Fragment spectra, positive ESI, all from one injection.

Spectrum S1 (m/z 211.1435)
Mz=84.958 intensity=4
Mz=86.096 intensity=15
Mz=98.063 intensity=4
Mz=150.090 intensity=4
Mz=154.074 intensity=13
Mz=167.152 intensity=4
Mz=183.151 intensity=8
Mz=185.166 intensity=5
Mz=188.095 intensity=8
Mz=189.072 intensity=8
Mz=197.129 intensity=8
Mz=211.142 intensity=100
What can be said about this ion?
The ion is C11H19N2O2+. This scan alone may not settle the call. Retention 286 s.

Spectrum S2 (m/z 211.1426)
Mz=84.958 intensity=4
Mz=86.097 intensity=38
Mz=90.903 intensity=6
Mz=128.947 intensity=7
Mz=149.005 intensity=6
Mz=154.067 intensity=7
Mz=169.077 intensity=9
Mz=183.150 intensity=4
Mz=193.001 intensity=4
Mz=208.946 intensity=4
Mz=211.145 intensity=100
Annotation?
The ion is C11H19N2O2+. This scan alone may not settle the call. Retention 286 s.

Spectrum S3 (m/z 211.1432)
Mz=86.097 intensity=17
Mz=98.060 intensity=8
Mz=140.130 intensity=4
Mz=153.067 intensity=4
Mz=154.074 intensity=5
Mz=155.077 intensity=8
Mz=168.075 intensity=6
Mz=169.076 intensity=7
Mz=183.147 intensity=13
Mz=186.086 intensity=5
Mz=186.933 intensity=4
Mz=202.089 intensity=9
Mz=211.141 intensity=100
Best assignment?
Ion formula probably C11H19N2O2+. Likely class: Carboxylic acids and derivatives. Estimated probability 0.71. Retention 288 s.
Peak assignments: 86.097 C5H12N+; 98.060 C5H8NO+; 183.147 C10H19N2O+; 211.141 C11H19N2O2+ precursor
Chance of each structure for C11H18N2O2 [M+H]+: Cyclo(proline-leucine), CC(C)CC1NC(=O)C2CCCN2C1=O, p=0.24; CCCCC1NC(=O)C2CCCN2C1=O, p=0.04; not listed, p=0.72

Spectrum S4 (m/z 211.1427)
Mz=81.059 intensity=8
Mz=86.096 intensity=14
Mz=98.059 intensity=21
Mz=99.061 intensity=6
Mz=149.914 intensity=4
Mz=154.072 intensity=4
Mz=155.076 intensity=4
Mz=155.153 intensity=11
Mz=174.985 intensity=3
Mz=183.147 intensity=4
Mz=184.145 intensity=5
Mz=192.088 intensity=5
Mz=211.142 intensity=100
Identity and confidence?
Tentatively Cyclo(proline-leucine), CC(C)CC1NC(=O)C2CCCN2C1=O or a related isomer (C11H18N2O2, [M+H]+). Likely class: Carboxylic acids and derivatives. This scan alone may not settle the call. Estimated probability 0.59. Retention 288 s.
Peak assignments: 86.096 C5H12N+; 98.059 C5H8NO+; 155.153 C9H19N2+; 183.147 C10H19N2O+; 211.142 C11H19N2O2+ precursor
Chance of each structure for C11H18N2O2 [M+H]+: Cyclo(proline-leucine), CC(C)CC1NC(=O)C2CCCN2C1=O, p=0.39; CCCCC1NC(=O)C2CCCN2C1=O, p=0.05; not listed, p=0.56

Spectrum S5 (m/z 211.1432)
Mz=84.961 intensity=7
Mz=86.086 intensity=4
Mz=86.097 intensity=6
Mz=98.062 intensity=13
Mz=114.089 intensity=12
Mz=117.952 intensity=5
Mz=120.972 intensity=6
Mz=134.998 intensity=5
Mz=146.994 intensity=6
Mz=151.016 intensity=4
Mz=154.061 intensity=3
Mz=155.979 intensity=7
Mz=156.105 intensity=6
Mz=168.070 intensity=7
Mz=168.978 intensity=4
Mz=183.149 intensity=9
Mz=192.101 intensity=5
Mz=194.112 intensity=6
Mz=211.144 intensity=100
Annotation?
The ion is C11H19N2O2+. This scan alone may not settle the call. Retention 291 s.

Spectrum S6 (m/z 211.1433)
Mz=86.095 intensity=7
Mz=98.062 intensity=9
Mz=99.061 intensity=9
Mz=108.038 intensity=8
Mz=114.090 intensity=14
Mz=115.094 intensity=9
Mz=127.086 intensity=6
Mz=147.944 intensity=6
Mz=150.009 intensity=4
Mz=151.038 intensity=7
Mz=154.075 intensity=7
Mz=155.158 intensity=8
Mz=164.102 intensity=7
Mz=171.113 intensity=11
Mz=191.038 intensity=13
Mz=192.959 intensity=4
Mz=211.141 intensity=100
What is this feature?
Tentatively Cyclo(proline-leucine), CC(C)CC1NC(=O)C2CCCN2C1=O or a related isomer (C11H18N2O2, [M+H]+). Retention 293 s.

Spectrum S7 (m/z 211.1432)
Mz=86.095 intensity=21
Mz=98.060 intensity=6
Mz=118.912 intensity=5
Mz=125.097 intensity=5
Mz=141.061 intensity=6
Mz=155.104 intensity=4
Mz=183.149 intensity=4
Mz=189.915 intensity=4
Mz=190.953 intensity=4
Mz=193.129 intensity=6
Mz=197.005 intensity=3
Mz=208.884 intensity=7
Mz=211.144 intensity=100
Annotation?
The ion is C11H19N2O2+. This scan alone may not settle the call. Retention 294 s.

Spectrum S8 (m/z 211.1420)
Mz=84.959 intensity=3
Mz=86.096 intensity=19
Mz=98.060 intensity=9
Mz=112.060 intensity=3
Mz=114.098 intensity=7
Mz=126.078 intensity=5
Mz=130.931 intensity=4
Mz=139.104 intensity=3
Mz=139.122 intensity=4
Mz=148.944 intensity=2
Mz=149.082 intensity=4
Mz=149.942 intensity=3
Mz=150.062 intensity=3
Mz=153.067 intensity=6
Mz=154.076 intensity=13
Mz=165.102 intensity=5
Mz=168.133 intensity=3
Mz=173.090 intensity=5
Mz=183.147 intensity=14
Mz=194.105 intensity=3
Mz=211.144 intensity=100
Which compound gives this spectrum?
Tentatively Cyclo(proline-leucine), CC(C)CC1NC(=O)C2CCCN2C1=O or a related isomer (C11H18N2O2, [M+H]+). This scan alone may not settle the call. Estimated probability 0.50. Retention 296 s.
Peak assignments: 86.096 C5H12N+; 98.060 C5H8NO+; 139.122 C8H15N2+; 153.067 C7H9N2O2+; 165.102 C9H13N2O+; 183.147 C10H19N2O+; 211.144 C11H19N2O2+ precursor
Chance of each structure for C11H18N2O2 [M+H]+: Cyclo(proline-leucine), CC(C)CC1NC(=O)C2CCCN2C1=O, p=0.50; CCCCC1NC(=O)C2CCCN2C1=O, p=0.04; not listed, p=0.46

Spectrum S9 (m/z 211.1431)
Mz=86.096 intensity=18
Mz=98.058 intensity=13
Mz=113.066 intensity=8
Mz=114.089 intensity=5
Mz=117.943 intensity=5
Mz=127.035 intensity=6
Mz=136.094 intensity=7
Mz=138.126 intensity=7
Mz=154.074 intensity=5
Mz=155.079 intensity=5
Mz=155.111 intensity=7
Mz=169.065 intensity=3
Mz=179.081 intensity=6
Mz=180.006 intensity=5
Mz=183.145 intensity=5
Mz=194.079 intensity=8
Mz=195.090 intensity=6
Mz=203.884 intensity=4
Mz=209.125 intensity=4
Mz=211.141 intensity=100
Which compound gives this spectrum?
Tentatively Cyclo(proline-leucine), CC(C)CC1NC(=O)C2CCCN2C1=O or a related isomer (C11H18N2O2, [M+H]+). Retention 297 s.

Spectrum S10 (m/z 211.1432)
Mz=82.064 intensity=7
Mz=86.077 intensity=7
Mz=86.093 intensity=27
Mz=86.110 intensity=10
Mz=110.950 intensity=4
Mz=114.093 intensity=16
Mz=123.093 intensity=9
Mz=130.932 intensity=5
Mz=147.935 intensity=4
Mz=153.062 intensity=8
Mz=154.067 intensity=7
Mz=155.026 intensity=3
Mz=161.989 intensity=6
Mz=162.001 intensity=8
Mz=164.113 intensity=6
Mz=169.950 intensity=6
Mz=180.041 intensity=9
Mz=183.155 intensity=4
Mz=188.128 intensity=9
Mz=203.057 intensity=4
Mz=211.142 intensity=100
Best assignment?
The ion is C11H19N2O2+. This scan alone may not settle the call. Retention 299 s.

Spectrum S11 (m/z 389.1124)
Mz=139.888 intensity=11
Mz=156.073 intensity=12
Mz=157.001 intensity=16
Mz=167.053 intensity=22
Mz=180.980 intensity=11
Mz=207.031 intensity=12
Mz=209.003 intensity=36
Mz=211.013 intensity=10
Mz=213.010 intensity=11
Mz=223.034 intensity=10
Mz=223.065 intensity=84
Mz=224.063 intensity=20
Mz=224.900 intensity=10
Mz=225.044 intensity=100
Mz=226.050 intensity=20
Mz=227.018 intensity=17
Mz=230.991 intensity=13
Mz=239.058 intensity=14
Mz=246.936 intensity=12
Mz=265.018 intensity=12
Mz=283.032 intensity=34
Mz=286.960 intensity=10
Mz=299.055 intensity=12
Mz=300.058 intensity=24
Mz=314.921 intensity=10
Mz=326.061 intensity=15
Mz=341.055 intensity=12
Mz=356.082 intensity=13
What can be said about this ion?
Ion formula probably C20H16F3N2O3+. This scan alone may not settle the call. Estimated probability 0.65. Retention 316 s.
Peak assignments: 167.053 C6H9F2O3+; 225.044 C13H6FN2O+; 226.050 C13H8NO3+; 326.061 C18H10F2NO3+; 341.055 C18H8F3N2O2+

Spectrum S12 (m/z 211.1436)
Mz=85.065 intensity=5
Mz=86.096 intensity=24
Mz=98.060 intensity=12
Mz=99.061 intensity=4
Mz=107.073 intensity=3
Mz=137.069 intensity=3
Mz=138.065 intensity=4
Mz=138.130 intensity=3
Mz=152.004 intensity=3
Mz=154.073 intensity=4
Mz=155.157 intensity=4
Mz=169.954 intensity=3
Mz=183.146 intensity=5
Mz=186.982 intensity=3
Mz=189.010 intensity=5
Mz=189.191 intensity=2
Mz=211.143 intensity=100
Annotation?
Likely formula C11H18N2O2 ([M+H]+, ion C11H19N2O2+). Likely class: Carboxylic acids and derivatives. Estimated probability 0.81. Retention 323 s.
Peak assignments: 85.065 C5H9O+; 86.096 C5H12N+; 98.060 C5H8NO+; 211.143 C11H19N2O2+ precursor
Chance of each structure for C11H18N2O2 [M+H]+: Cyclo(proline-leucine), CC(C)CC1NC(=O)C2CCCN2C1=O, p=0.30; CCCCC1NC(=O)C2CCCN2C1=O, p=0.09; not listed, p=0.61

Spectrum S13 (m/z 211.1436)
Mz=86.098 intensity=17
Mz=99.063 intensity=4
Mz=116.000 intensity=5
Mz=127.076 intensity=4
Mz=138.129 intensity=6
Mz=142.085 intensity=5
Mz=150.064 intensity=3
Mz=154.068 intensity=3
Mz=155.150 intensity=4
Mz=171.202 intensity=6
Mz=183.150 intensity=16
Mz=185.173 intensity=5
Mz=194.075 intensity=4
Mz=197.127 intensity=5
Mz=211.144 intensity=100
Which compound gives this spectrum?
Ion formula probably C11H19N2O2+. Likely class: Carboxylic acids and derivatives. Estimated probability 0.71. Retention 324 s.
Peak assignments: 86.098 C5H12N+; 127.076 C7H11O2+; 138.129 C9H16N+; 142.085 C7H12NO2+; 183.150 C10H19N2O+; 197.127 C10H17N2O2+; 211.144 C11H19N2O2+ precursor
Chance of each structure for C11H18N2O2 [M+H]+: Cyclo(proline-leucine), CC(C)CC1NC(=O)C2CCCN2C1=O, p=0.11; not listed, p=0.89

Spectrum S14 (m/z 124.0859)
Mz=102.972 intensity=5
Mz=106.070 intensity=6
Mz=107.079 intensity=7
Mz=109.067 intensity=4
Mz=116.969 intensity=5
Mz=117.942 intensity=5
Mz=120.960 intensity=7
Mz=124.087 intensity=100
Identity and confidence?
The ion is C6H10N3+. This scan alone may not settle the call. Retention 362 s.

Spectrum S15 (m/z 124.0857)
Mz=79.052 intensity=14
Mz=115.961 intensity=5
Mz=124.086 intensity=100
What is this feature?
The ion is C6H10N3+. This scan alone may not settle the call. Retention 362 s.

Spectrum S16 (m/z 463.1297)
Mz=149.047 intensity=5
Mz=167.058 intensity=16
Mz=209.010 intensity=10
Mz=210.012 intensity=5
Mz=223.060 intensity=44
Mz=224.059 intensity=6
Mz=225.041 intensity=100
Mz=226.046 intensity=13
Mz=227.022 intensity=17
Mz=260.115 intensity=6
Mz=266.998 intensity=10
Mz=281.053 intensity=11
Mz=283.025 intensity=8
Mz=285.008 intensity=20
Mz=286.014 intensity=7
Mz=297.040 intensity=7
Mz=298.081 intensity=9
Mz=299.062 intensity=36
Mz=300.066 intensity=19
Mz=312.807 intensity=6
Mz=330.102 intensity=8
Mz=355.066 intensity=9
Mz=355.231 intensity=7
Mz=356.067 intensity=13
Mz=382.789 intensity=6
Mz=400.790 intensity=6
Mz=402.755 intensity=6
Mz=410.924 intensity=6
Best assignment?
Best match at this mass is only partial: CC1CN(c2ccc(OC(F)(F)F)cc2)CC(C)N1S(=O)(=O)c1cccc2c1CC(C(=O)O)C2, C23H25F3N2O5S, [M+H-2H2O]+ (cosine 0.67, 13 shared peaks). Retention 367 s.

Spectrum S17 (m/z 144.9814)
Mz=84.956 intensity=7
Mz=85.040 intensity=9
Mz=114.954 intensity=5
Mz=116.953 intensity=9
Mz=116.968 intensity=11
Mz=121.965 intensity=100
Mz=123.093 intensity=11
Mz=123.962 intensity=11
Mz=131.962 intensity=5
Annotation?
Ion formula probably C2H7ClO3P+. This scan alone may not settle the call. Much of the strong signal is not assigned to this ion. Retention 430 s.

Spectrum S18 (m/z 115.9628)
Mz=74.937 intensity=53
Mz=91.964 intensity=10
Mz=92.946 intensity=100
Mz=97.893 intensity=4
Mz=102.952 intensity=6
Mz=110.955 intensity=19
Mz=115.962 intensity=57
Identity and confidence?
Likely inorganic or metal-containing ion. Estimated probability 0.80. Retention 448 s.

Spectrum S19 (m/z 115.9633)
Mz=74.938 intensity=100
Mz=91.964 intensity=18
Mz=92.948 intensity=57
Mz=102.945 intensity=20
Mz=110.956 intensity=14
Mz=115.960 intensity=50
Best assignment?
Likely inorganic or metal-containing ion. This scan alone may not settle the call. Estimated probability 0.78. Retention 448 s.

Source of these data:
Source given for the study: Escherichia coli
Mass spectrometer: maXis 4G
Sample: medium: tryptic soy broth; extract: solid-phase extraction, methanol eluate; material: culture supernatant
Data set: AMG Bloom Attack
Tags: bacteria, cultures, bloom
